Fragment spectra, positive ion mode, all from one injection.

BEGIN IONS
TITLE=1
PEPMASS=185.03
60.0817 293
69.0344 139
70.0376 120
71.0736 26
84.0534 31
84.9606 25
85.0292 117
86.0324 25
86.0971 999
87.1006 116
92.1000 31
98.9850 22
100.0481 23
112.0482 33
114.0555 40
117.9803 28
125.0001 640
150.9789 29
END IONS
Formula: undetermined. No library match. Retention time: 0.9 min. Collision energy 30.

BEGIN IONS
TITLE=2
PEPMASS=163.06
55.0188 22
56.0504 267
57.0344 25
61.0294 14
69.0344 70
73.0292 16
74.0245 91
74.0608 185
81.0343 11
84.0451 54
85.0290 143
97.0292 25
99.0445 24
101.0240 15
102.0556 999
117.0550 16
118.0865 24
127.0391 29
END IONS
Low-mass fragments fit 102.0556 C4H8NO2+, 85.0290 C4H5O2+, 84.0451 C4H6NO+, 69.0344 C4H5O+, 56.0504 C3H6N+. Formula: undetermined. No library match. Retention time: 0.8 min. Collision energy 30.

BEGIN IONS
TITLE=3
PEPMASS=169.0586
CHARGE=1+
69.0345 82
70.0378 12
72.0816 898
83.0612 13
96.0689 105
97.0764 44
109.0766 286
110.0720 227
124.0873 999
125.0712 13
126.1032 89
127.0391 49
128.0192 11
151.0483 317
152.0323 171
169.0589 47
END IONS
Low-mass fragments fit 72.0816 C4H10N+, 69.0345 C4H5O+. Formula: undetermined. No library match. Retention time: 0.8 min. Collision energy 30.

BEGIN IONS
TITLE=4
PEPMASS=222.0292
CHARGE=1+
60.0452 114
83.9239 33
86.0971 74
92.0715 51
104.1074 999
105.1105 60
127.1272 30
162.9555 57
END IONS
Low-mass fragments fit 60.0452 C2H6NO+. Formula: undetermined. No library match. Retention time: 0.8 min. Collision energy 30.

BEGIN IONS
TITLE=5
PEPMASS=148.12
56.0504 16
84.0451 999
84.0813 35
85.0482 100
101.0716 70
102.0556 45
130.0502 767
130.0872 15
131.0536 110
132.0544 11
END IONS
Low-mass fragments fit 101.0716 C4H9N2O+. Formula: undetermined. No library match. Retention time: 0.8 min. Collision energy 30.

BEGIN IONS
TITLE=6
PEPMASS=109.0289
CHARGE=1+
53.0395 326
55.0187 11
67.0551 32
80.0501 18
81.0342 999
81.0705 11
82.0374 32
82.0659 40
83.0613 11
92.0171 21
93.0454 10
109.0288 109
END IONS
Low-mass fragments fit 81.0342 C5H5O+, 53.0395 C4H5+. Formula: undetermined. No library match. Retention time: 0.8 min. Collision energy 30.

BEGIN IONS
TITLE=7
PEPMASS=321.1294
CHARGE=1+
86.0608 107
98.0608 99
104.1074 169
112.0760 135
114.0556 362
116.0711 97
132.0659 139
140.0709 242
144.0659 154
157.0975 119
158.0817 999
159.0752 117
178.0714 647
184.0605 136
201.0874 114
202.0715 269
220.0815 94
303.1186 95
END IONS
Low-mass fragments fit 144.0659 C6H10NO3+, 132.0659 C5H10NO3+, 116.0711 C5H10NO2+, 114.0556 C5H8NO2+, 104.1074 C5H14NO+, 98.0608 C5H8NO+, 86.0608 C4H8NO+. Formula: undetermined. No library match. Retention time: 0.9 min. Collision energy 30.

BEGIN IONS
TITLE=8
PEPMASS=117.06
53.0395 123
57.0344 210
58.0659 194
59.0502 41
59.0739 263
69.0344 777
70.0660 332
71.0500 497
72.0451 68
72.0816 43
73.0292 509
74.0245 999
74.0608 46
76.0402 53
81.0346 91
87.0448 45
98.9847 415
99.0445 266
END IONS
Low-mass fragments fit 70.0660 C4H8N+, 58.0659 C3H8N+. Formula: undetermined. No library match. Retention time: 0.8 min. Collision energy 30.

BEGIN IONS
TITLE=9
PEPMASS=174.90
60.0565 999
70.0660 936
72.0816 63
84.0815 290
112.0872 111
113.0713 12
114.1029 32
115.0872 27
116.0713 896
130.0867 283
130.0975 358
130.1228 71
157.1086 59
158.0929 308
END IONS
Formula: undetermined. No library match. Retention time: 0.8 min. Collision energy 30.

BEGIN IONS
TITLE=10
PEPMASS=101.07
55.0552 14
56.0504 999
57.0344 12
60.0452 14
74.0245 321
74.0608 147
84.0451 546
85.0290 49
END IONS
Low-mass fragments fit 84.0451 C4H6NO+, 74.0608 C3H8NO+, 56.0504 C3H6N+. Formula: undetermined. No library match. Retention time: 0.8 min. Collision energy 30.

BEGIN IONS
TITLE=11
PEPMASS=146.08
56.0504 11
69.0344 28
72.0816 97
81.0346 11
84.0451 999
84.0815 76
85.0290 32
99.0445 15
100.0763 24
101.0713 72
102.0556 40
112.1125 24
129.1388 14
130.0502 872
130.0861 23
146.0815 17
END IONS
Low-mass fragments fit 130.0502 C5H8NO3+, 101.0713 C4H9N2O+, 84.0815 C5H10N+, 84.0451 C4H6NO+, 72.0816 C4H10N+. Formula: undetermined. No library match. The spectrum may be mixed. Retention time: 0.8 min. Collision energy 30.

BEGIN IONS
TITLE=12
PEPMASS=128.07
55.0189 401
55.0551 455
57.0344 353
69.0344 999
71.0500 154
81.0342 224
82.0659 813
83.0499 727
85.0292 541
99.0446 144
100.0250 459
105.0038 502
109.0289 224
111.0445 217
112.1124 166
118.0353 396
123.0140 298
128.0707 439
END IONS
Low-mass fragments fit 85.0292 C4H5O2+, 83.0499 C5H7O+, 82.0659 C5H8N+, 81.0342 C5H5O+, 71.0500 C4H7O+, 69.0344 C4H5O+, 57.0344 C3H5O+, 55.0551 C4H7+, 55.0189 C3H3O+. Formula: undetermined. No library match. The spectrum may be mixed. Retention time: 0.8 min. Collision energy 30.

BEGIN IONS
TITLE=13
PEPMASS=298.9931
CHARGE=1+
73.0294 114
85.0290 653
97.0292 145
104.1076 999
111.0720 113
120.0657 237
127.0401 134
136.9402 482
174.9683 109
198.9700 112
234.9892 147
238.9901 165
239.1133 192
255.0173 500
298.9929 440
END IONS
Low-mass fragments fit 97.0292 C5H5O2+, 85.0290 C4H5O2+, 73.0294 C3H5O2+. Formula: undetermined. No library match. Retention time: 0.8 min. Collision energy 30.

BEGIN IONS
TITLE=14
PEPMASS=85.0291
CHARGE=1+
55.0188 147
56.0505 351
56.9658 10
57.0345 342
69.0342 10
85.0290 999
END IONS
Low-mass fragments fit 57.0345 C3H5O+, 55.0188 C3H3O+. Formula: undetermined. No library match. Retention time: 0.8 min. Collision energy 30.

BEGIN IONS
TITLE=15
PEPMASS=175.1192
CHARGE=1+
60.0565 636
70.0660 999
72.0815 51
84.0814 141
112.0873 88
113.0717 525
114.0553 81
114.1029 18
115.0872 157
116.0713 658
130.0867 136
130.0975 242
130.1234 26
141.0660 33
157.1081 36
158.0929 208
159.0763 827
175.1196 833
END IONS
Low-mass fragments fit 158.0929 C6H12N3O2+, 130.0975 C5H12N3O+, 116.0713 C5H10NO2+, 115.0872 C5H11N2O+, 114.0553 C5H8NO2+, 113.0717 C5H9N2O+, 112.0873 C5H10N3+, 72.0815 C4H10N+, 70.0660 C4H8N+. Formula: undetermined. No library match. Retention time: 0.8 min. Collision energy 30.

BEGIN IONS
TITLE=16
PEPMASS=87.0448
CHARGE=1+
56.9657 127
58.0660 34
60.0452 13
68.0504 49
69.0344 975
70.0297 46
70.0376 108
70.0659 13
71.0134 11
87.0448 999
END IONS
Low-mass fragments fit 69.0344 C4H5O+. Formula: undetermined. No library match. Retention time: 0.9 min. Collision energy 30.

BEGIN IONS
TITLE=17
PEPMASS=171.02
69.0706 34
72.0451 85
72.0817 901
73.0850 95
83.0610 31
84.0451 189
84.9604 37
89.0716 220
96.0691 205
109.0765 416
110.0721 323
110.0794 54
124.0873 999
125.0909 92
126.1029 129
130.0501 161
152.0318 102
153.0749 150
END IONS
Formula: undetermined. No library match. Retention time: 0.8 min. Collision energy 30.

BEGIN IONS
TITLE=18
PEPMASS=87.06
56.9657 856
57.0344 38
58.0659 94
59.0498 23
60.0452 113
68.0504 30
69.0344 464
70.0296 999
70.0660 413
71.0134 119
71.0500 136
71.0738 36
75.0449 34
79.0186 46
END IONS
Formula: undetermined. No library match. Retention time: 0.8 min. Collision energy 30.

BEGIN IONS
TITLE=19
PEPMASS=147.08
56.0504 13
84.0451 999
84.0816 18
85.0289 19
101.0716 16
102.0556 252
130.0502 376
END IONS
Formula: undetermined. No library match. Retention time: 0.9 min. Collision energy 30.

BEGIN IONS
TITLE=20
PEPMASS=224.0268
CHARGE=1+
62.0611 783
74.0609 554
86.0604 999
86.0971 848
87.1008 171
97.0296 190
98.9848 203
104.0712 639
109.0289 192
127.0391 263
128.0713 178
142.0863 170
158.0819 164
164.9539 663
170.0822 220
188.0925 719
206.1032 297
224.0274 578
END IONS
Formula: undetermined. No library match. The spectrum may be mixed. Retention time: 0.8 min. Collision energy 30.

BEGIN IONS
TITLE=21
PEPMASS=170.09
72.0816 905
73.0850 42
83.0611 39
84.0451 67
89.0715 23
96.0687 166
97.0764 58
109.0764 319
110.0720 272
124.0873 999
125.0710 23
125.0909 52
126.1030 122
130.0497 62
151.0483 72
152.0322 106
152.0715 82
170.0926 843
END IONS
Low-mass fragments fit 72.0816 C4H10N+. Formula: undetermined. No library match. The spectrum may be mixed. Retention time: 0.8 min. Collision energy 30.

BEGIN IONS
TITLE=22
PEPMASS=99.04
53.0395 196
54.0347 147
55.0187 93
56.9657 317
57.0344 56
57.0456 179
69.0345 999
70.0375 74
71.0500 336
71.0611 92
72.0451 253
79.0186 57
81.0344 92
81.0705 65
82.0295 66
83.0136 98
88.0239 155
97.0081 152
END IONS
Formula: undetermined. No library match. Retention time: 0.8 min. Collision energy 30.

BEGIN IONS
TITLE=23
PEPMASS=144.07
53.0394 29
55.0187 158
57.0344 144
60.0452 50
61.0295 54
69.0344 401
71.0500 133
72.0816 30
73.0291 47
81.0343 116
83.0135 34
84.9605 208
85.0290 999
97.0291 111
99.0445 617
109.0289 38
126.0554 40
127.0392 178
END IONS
Formula: undetermined. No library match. Retention time: 0.8 min. Collision energy 30.

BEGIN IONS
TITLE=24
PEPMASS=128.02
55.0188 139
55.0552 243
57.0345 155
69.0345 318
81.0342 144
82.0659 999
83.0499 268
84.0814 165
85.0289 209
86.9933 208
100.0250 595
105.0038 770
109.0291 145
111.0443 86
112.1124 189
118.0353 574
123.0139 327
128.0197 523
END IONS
Probably not a sample metabolite as such: magnesium adduct ion, MgC3H6NO3+. Estimated probability 0.66. Retention time: 0.8 min. Collision energy 30.

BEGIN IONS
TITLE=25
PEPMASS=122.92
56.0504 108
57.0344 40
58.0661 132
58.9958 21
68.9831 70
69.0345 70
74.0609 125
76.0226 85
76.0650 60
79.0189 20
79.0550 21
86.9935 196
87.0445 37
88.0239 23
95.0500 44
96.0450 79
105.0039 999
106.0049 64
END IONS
Formula: undetermined. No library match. Retention time: 0.8 min. Collision energy 30.

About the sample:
Organism: Zea mays
Instrument: Thermo Q Exactive Orbitrap
Study design: Maize plants were grown under different temperature regimes (normal, hot day, hot day and hot night). Developing kernels were sampled at several days after pollination.
Run details: material: Maize kernel; treatment: control temperature (normal day / normal night); time: 16 days after pollination; method: positive mode; chromatography: Reversed phase; ACE Excel 2 C18-PFP (100 x 2.1mm, 2um)
Data set: 2014 Biotron Experiment Metabolites
